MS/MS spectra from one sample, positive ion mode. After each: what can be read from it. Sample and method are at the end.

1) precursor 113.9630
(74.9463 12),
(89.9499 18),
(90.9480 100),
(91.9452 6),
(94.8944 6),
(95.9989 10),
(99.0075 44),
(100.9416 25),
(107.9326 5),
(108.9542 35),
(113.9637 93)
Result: Reads as inorganic or metal-containing ion. (p = 0.80). RT = 11.5 min

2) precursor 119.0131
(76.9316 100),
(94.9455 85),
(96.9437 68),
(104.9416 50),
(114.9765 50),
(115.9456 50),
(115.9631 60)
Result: Reads as inorganic or metal-containing ion. (p = 0.80). RT = 11.6 min

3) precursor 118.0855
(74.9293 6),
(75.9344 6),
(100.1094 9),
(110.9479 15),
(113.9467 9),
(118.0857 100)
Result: Best ion formula, uncertain: C5H12NO2+. This scan alone may not settle the call. RT = 11.7 min

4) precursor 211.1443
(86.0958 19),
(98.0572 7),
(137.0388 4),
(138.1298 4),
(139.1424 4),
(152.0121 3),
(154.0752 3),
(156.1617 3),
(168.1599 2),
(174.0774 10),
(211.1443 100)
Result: Likely formula C11H18N2O2 ([M+H]+, ion C11H19N2O2+). RT = 11.9 min

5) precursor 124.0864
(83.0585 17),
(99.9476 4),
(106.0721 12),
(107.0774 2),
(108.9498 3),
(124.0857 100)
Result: Composition C6H10N3+; not identified further. This scan alone may not settle the call. RT = 12.0 min

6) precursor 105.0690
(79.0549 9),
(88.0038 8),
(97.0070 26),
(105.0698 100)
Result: Best ion formula, uncertain: C8H9+. RT = 12.0 min

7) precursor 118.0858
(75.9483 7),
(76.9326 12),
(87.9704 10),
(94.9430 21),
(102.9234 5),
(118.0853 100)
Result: Best ion formula, uncertain: C5H12NO2+. RT = 12.2 min

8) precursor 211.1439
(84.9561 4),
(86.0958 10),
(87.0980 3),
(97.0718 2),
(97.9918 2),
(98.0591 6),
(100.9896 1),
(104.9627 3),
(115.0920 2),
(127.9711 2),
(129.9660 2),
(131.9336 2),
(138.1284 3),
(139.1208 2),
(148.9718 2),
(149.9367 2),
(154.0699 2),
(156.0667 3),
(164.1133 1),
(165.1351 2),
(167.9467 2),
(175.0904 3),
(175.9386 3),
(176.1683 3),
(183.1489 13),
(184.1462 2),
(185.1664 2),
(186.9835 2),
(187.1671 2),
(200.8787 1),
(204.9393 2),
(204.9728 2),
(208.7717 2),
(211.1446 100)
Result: Composition C11H19N2O2+; not identified further. RT = 12.5 min

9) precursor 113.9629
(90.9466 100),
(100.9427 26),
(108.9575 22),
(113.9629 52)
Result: Reads as inorganic or metal-containing ion. (p = 0.80). RT = 12.7 min

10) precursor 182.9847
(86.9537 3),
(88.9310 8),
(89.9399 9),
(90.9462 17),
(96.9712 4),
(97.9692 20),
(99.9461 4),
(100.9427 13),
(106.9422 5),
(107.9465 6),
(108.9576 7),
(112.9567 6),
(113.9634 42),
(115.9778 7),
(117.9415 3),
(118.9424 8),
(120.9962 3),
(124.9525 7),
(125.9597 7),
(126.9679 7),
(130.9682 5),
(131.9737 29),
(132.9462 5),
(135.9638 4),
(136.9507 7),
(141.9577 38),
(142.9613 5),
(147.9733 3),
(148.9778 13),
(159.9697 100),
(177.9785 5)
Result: Reads as inorganic or metal-containing ion. (p = 0.80). RT = 12.7 min

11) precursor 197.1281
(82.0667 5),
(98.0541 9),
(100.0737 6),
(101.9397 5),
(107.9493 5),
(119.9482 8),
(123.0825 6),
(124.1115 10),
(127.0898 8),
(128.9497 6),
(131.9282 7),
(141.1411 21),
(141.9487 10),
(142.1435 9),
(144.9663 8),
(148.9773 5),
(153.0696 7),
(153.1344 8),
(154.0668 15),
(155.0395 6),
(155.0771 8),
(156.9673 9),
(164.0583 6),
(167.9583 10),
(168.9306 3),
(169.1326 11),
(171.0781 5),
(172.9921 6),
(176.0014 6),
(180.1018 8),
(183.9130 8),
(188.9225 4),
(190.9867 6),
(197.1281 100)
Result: Best ion formula, uncertain: C10H17N2O2+. RT = 12.7 min

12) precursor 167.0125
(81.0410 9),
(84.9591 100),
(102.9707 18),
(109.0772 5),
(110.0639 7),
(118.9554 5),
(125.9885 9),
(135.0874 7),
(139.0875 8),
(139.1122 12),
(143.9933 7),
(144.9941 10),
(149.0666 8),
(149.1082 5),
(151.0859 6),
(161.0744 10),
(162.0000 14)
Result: Probably not a sample metabolite as such: calcium adduct ion, CaC5H7N2O2+. This scan alone may not settle the call. (p = 0.87). RT = 12.9 min

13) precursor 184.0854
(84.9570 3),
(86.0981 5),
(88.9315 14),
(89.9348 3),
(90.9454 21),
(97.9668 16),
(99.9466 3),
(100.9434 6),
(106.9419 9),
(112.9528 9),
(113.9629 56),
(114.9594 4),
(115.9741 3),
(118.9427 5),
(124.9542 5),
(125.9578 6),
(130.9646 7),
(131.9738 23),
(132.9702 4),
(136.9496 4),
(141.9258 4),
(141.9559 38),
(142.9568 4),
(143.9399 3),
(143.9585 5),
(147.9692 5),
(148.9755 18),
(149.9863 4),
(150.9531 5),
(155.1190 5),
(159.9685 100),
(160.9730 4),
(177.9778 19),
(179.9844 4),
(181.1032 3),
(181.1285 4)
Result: Reads as inorganic or metal-containing ion. (p = 0.80). RT = 12.9 min

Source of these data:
Organism: Escherichia coli
Instrument: maXis 4G
Material: culture supernatant
Extract: solid-phase extraction, methanol eluate
Medium: tryptic soy broth
Title: AMG Bloom Attack
Accession: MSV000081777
